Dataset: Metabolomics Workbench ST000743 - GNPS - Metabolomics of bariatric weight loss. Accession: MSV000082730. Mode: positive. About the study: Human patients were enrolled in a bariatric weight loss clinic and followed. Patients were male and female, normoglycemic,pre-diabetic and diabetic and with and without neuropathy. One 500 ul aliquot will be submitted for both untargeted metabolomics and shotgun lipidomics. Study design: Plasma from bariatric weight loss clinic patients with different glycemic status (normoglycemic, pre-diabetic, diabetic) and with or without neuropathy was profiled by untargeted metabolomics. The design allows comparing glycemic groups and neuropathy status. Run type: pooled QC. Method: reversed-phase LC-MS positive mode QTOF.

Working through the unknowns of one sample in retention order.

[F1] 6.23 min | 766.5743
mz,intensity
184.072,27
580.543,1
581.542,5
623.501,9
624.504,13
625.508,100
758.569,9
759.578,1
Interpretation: Best ion formula, uncertain: C44H81NO7P+. Class: Glycerophospholipids.
Peak assignments: 184.072: C5H15NO4P+

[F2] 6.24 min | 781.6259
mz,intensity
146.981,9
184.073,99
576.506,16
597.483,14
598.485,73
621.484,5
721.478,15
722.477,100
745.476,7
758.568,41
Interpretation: Best ion formula, uncertain: C45H86N2O6P+. A better scan would help confirm this.

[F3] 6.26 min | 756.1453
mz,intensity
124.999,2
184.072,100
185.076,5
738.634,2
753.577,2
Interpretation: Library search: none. No formula scored well.
